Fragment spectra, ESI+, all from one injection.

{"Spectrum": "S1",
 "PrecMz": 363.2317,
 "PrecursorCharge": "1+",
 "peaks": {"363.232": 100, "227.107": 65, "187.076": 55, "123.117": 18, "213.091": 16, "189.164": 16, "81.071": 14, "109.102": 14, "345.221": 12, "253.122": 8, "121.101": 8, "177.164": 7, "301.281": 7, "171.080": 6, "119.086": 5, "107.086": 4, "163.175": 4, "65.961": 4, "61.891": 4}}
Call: Tentative composition C25H31O2+. Retention time: 37.4 min.
Annotated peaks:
- 363.232 = C25H31O2+ precursor
- 213.091 = C14H13O2+
- 189.164 = C14H21+
- 187.076 = C12H11O2+
- 177.164 = C13H21+
- 171.080 = C12H11O+
- 123.117 = C9H15+
- 121.101 = C9H13+
- 119.086 = C9H11+
- 109.102 = C8H13+
- 107.086 = C8H11+
- 81.071 = C6H9+
Chance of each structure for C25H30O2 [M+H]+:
- CC(C)=CCC(C)=CCCC(C)=CCC1=C(C)C(=O)c2ccccc2C1=O (6%)
- CC(C)=CCCC(C)=CCCC(C)=CCC1=CC(=O)c2ccccc2C1=O (4%)
- something else (90%)

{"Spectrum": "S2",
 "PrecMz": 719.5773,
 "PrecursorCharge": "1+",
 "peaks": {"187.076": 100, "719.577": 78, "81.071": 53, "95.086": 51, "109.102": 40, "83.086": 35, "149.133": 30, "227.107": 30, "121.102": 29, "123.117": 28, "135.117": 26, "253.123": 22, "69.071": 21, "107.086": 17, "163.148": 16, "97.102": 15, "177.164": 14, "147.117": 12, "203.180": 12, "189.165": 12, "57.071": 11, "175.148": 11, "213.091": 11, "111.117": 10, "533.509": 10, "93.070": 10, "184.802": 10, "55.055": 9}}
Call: Ion C51H75O2+, likely [M+H]+ of C51H74O2; structure open. Retention time: 37.5 min.
Annotated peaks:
- 719.577 = C51H75O2+ precursor
- 253.123 = C17H17O2+
- 227.107 = C15H15O2+
- 203.180 = C15H23+
- 189.165 = C14H21+
- 187.076 = C12H11O2+
- 177.164 = C13H21+
- 175.148 = C13H19+
- 163.148 = C12H19+
- 149.133 = C11H17+
- 147.117 = C11H15+
- 135.117 = C10H15+
- 123.117 = C9H15+
- 121.102 = C9H13+
- 111.117 = C8H15+
- 109.102 = C8H13+
- 107.086 = C8H11+
- 97.102 = C7H13+
- 95.086 = C7H11+
- 93.070 = C7H9+
- 83.086 = C6H11+
- 81.071 = C6H9+
- 69.071 = C5H9+
- 57.071 = C4H9+
- 55.055 = C4H7+
Chance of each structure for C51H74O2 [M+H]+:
- Dihydromenaquinone-8, CC(C)=CCCC(C)=CCCC(C)=CCCC(C)=CCCC(C)=CCCC(C)=CCCC(C)CCCC(C)=CCC1=C(C)C(=O)c2ccccc2C1=O (26%)
- CC(=CCCC(C)=CCCC(C)CCCC(C)=CCC1=C(C)C(=O)c2ccccc2C1=O)CCC=C(C)CCC=C(C)CCC1C(C)=CCCC1(C)C (7%)
- CCC(C)=CCCC(C)=CCCC(C)=CCCC(C)=CCCC(C)=CCCC(C)=CCC(C)CCCC(C)=CCC1=C(C)C(=O)c2ccccc2C1=O (4%)
- something else (63%)

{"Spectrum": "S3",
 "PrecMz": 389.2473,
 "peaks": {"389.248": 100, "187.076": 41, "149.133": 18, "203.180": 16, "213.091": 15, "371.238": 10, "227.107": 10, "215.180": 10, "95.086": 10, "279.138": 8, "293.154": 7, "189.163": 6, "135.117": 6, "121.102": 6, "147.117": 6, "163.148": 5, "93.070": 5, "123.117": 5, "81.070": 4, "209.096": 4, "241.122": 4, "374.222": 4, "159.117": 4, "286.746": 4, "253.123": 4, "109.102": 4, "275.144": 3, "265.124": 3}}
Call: Precursor loses H2O to 371.238. Fragments with one fitting formula: 159.117 C12H15+, 149.133 C11H17+, 135.117 C10H15+, 123.117 C9H15+, 121.102 C9H13+, 109.102 C8H13+, 95.086 C7H11+, 93.070 C7H9+, 81.070 C6H9+. Retention time: 37.4 min.

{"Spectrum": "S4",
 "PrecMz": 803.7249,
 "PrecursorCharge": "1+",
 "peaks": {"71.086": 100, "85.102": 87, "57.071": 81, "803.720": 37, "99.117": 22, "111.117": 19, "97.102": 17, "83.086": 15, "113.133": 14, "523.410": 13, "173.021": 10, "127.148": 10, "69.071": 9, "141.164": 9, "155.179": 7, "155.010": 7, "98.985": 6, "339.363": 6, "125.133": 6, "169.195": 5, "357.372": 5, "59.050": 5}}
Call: Tentative composition C48H100O6P+. Retention time: 37.2 min.
Annotated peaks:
- 803.720 = C48H100O6P+ precursor
- 339.363 = C23H47O+
- 169.195 = C12H25+
- 155.179 = C11H23+
- 155.010 = C3H8O5P+
- 141.164 = C10H21+
- 127.148 = C9H19+
- 125.133 = C9H17+
- 113.133 = C8H17+
- 111.117 = C8H15+
- 99.117 = C7H15+
- 98.985 = H4O4P+
- 97.102 = C7H13+
- 85.102 = C6H13+
- 83.086 = C6H11+
- 71.086 = C5H11+
- 69.071 = C5H9+
- 59.050 = C3H7O+
- 57.071 = C4H9+

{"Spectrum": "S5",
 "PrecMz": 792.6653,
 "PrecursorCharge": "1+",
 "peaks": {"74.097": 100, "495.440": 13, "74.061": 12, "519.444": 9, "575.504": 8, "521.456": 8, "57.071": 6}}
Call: Fragments with one fitting formula: 74.097 C4H12N+, 74.061 C3H8NO+. Retention time: 37.4 min.

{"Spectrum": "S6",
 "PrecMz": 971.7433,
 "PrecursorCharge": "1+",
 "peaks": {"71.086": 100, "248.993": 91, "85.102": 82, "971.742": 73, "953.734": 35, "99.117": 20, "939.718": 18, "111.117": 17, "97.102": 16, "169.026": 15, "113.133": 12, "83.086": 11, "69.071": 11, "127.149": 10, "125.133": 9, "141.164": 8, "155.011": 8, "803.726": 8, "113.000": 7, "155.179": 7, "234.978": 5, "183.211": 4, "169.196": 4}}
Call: Fragments with one fitting formula: 127.149 C9H19+, 125.133 C9H17+, 113.133 C8H17+, 111.117 C8H15+, 99.117 C7H15+, 97.102 C7H13+, 85.102 C6H13+, 83.086 C6H11+, 69.071 C5H9+. Retention time: 37.4 min.

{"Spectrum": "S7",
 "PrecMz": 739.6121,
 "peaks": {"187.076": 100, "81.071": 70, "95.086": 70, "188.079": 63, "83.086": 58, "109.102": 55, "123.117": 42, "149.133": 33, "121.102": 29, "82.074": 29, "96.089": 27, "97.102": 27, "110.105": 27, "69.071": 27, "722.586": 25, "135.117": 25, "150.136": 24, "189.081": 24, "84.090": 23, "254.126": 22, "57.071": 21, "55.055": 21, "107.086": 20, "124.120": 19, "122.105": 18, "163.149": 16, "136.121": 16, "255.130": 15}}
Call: Fragments with one fitting formula: 163.149 C12H19+, 123.117 C9H15+, 121.102 C9H13+, 109.102 C8H13+, 107.086 C8H11+, 97.102 C7H13+, 95.086 C7H11+, 83.086 C6H11+, 81.071 C6H9+. Retention time: 37.3 min.

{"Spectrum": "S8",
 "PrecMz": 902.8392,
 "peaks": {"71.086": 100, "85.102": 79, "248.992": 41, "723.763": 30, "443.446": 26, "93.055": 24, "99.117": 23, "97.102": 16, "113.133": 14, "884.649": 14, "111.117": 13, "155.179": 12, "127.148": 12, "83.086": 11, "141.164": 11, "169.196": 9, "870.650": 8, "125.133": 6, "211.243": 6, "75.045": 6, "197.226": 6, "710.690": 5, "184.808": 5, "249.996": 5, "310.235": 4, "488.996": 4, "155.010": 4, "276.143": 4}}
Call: Tentative composition C54H112NO8+. Retention time: 37.3 min.
Annotated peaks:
- 723.763 = C48H99O3+
- 211.243 = C15H31+
- 169.196 = C12H25+
- 155.179 = C11H23+
- 141.164 = C10H21+
- 127.148 = C9H19+
- 125.133 = C9H17+
- 113.133 = C8H17+
- 111.117 = C8H15+
- 99.117 = C7H15+
- 97.102 = C7H13+
- 93.055 = C3H9O3+
- 85.102 = C6H13+
- 83.086 = C6H11+
- 75.045 = C3H7O2+
- 71.086 = C5H11+
Chance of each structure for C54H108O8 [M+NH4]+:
- CC(C)CCCC(C)CCCC(C)CCCC(C)CCCC(C)CCOCC(COC1OC(CO)C(O)C(O)C1O)OCCC(C)CCCC(C)CCCC(C)CCCC(C)C (in silico) (7%)
- CC(C)CCCC(C)CCCC(C)CCCC(C)CCCC(C)CCOC(COCCC(C)CCCC(C)CCCC(C)CCCC(C)C)COC1OC(CO)C(O)C(O)C1O (in silico) (5%)
- something else (88%)

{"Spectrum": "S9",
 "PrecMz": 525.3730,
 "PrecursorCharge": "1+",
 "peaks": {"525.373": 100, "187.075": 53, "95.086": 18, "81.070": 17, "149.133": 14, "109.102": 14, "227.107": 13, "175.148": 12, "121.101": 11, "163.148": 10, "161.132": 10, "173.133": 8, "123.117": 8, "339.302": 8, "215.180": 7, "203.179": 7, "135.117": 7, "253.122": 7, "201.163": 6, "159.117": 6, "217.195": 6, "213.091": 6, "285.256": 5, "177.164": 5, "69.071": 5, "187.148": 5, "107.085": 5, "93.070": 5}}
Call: Fragments with one fitting formula: 149.133 C11H17+, 123.117 C9H15+, 121.101 C9H13+, 109.102 C8H13+, 95.086 C7H11+, 93.070 C7H9+, 81.070 C6H9+. Retention time: 37.4 min.

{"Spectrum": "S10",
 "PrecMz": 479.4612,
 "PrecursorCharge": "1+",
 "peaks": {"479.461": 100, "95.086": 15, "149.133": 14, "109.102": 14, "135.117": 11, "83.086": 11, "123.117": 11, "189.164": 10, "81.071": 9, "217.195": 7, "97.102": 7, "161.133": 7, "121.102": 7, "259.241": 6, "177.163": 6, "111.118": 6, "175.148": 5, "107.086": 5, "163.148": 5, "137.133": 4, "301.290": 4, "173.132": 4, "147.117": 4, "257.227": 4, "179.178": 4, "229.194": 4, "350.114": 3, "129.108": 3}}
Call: Fragments with one fitting formula: 161.133 C12H17+, 147.117 C11H15+, 137.133 C10H17+, 123.117 C9H15+, 121.102 C9H13+, 111.118 C8H15+, 109.102 C8H13+, 107.086 C8H11+, 97.102 C7H13+, 95.086 C7H11+, 83.086 C6H11+, 81.071 C6H9+. Retention time: 37.4 min.

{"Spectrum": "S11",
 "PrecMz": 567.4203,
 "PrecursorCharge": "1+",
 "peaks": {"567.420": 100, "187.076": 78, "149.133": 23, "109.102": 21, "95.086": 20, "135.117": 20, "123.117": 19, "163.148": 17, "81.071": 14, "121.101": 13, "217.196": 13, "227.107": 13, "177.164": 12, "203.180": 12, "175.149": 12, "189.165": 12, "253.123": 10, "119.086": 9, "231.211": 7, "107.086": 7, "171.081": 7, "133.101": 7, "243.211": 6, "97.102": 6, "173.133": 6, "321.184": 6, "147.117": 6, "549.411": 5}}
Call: Tentative composition C40H55O2+. Likely class: Prenol lipids. Retention time: 37.5 min.
Annotated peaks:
- 567.420 = C40H55O2+ precursor
- 549.411 = C40H53O+
- 253.123 = C17H17O2+
- 217.196 = C16H25+
- 203.180 = C15H23+
- 189.165 = C14H21+
- 187.076 = C12H11O2+
- 177.164 = C13H21+
- 175.149 = C13H19+
- 173.133 = C13H17+
- 171.081 = C12H11O+
- 163.148 = C12H19+
- 149.133 = C11H17+
- 147.117 = C11H15+
- 135.117 = C10H15+
- 133.101 = C10H13+
- 123.117 = C9H15+
- 121.101 = C9H13+
- 119.086 = C9H11+
- 109.102 = C8H13+
- 107.086 = C8H11+
- 97.102 = C7H13+
- 95.086 = C7H11+
- 81.071 = C6H9+

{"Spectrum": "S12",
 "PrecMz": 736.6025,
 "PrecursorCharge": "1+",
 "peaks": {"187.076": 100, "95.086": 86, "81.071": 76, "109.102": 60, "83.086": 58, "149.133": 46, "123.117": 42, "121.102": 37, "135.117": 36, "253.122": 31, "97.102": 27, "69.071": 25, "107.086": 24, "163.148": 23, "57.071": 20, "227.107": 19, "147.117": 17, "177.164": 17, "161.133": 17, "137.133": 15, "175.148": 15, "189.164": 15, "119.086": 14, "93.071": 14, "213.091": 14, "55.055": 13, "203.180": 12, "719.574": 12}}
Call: Ion C51H78NO2+, likely [M+NH4]+ of C51H74O2; structure open. Retention time: 37.3 min.
Annotated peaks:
- 227.107 = C15H15O2+
- 213.091 = C14H13O2+
- 203.180 = C15H23+
- 189.164 = C14H21+
- 187.076 = C12H11O2+
- 177.164 = C13H21+
- 175.148 = C13H19+
- 163.148 = C12H19+
- 161.133 = C12H17+
- 149.133 = C11H17+
- 147.117 = C11H15+
- 137.133 = C10H17+
- 135.117 = C10H15+
- 123.117 = C9H15+
- 121.102 = C9H13+
- 119.086 = C9H11+
- 109.102 = C8H13+
- 107.086 = C8H11+
- 97.102 = C7H13+
- 95.086 = C7H11+
- 93.071 = C7H9+
- 83.086 = C6H11+
- 81.071 = C6H9+
- 69.071 = C5H9+
- 57.071 = C4H9+
- 55.055 = C4H7+
Chance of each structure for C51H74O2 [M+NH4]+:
- Menaquinone MK-8(VIII-H2), CC(=CCCC(C)=CCCC(C)=CCCC(C)=CCC1=C(C)C(=O)c2ccccc2C1=O)CCC=C(C)CCC=C(C)CCC=C(C)CCCC(C)C (13%)
- CC(=CCCC(C)=CCCC(C)CCCC(C)=CCC1=C(C)C(=O)c2ccccc2C1=O)CCC=C(C)CCC=C(C)CCC1C(C)=CCCC1(C)C (4%)
- something else (83%)

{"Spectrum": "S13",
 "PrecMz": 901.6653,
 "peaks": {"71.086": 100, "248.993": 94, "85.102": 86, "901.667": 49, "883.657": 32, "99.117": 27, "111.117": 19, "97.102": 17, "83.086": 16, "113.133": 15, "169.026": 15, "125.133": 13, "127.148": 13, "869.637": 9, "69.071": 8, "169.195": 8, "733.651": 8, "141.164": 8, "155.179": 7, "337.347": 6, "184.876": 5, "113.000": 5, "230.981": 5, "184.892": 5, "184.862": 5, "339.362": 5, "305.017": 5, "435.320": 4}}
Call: Tentatively PGP-Me, COP(=O)(O)OCC(O)COP(=O)(O)OCC(COCCC(C)CCCC(C)CCCC(C)CCCC(C)C)OCCC(C)CCCC(C)CCCC(C)CCCC(C)C or a related isomer (C47H98O11P2, [M+H]+). Retention time: 37.3 min.
Annotated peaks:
- 901.667 = C47H99O11P2+ precursor
- 883.657 = C47H97O10P2+
- 733.651 = C43H90O6P+
- 248.993 = C4H11O8P2+
- 169.195 = C12H25+
- 169.026 = C4H10O5P+
- 155.179 = C11H23+
- 141.164 = C10H21+
- 127.148 = C9H19+
- 125.133 = C9H17+
- 113.133 = C8H17+
- 113.000 = CH6O4P+
- 111.117 = C8H15+
- 99.117 = C7H15+
- 97.102 = C7H13+
- 85.102 = C6H13+
- 83.086 = C6H11+
- 71.086 = C5H11+
- 69.071 = C5H9+
Chance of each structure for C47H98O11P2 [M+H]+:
- PGP-Me, COP(=O)(O)OCC(O)COP(=O)(O)OCC(COCCC(C)CCCC(C)CCCC(C)CCCC(C)C)OCCC(C)CCCC(C)CCCC(C)CCCC(C)C (53%)
- something else (47%)

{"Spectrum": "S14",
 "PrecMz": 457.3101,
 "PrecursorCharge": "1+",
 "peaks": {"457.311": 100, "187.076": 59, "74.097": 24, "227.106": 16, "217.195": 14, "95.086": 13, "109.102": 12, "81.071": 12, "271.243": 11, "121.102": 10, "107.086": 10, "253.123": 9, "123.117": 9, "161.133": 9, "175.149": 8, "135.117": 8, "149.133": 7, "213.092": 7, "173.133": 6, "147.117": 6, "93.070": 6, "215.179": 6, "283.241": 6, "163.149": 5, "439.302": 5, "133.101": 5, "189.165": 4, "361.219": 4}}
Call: Fragments with one fitting formula: 163.149 C12H19+, 161.133 C12H17+, 149.133 C11H17+, 147.117 C11H15+, 135.117 C10H15+, 123.117 C9H15+, 121.102 C9H13+, 109.102 C8H13+, 107.086 C8H11+, 95.086 C7H11+, 93.070 C7H9+, 74.097 C4H12N+. Retention time: 37.4 min.

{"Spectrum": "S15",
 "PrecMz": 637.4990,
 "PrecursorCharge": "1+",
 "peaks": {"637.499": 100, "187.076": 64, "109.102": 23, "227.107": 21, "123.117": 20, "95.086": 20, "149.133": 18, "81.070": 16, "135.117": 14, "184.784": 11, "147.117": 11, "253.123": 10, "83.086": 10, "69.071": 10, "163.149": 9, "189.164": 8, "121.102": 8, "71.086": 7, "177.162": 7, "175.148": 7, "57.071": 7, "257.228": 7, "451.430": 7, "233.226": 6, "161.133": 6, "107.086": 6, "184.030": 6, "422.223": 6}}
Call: Fragments with one fitting formula: 163.149 C12H19+, 161.133 C12H17+, 149.133 C11H17+, 135.117 C10H15+, 123.117 C9H15+, 121.102 C9H13+, 109.102 C8H13+, 107.086 C8H11+, 95.086 C7H11+, 83.086 C6H11+, 81.070 C6H9+, 71.086 C5H11+. Retention time: 37.4 min.

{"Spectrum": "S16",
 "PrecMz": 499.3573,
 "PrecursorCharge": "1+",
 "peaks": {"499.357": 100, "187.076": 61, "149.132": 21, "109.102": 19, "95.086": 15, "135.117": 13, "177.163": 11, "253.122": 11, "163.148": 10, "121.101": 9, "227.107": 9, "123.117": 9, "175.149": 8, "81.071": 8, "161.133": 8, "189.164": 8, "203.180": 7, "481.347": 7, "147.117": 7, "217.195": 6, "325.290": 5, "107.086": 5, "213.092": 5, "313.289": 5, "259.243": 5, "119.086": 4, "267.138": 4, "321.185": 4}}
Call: Fragments with one fitting formula: 161.133 C12H17+, 147.117 C11H15+, 123.117 C9H15+, 121.101 C9H13+, 119.086 C9H11+, 109.102 C8H13+, 107.086 C8H11+, 95.086 C7H11+, 81.071 C6H9+. Retention time: 37.4 min.

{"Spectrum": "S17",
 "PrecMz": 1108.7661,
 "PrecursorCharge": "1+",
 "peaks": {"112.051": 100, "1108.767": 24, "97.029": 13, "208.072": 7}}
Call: Fragments with one fitting formula: 112.051 C4H6N3O+, 97.029 C5H5O2+. Retention time: 37.5 min.

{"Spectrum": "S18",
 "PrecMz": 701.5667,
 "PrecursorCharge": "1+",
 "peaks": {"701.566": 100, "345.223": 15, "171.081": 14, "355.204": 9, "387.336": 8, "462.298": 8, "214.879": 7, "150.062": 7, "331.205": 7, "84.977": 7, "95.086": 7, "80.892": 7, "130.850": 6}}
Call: Tentative composition C51H73O+. Another ion of the same compound would help confirm this. Retention time: 37.4 min.

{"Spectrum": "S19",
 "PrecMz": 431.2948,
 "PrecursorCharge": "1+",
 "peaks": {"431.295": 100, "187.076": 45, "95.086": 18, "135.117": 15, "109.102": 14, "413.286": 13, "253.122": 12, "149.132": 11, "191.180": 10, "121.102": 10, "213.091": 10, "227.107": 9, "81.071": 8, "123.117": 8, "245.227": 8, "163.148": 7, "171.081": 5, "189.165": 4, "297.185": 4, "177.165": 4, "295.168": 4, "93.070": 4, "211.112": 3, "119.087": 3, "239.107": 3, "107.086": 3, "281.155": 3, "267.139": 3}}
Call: Tentatively CC=CCCC(C)=CCCC(C)=CCCC(C)=CCC1=C(C)C(=O)c2ccccc2C1=O or a related isomer (C30H38O2, [M+H]+). Likely class: Prenol lipids. Retention time: 37.4 min.
Annotated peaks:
- 431.295 = C30H39O2+ precursor
- 413.286 = C30H37O+
- 281.155 = C19H21O2+
- 267.139 = C18H19O2+
- 245.227 = C18H29+
- 227.107 = C15H15O2+
- 211.112 = C15H15O+
- 191.180 = C14H23+
- 189.165 = C14H21+
- 187.076 = C12H11O2+
- 177.165 = C13H21+
- 171.081 = C12H11O+
- 163.148 = C12H19+
- 149.132 = C11H17+
- 135.117 = C10H15+
- 123.117 = C9H15+
- 121.102 = C9H13+
- 119.087 = C9H11+
- 109.102 = C8H13+
- 107.086 = C8H11+
- 95.086 = C7H11+
- 93.070 = C7H9+
- 81.071 = C6H9+

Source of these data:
Sample origin: Halapricum desulfurican
Mass spectrometer: Q Exactive
Study design: Intact polar lipids of haloarchaea isolated from hypersaline lakes were profiled by LC-MS/MS. Each species or strain was run once, so the design compares organisms without replicates.
Material: archaeal cells, intact polar lipids
Strain: HSR12-1
Project: Lipidome of archaea From Hypersaline Lakes1
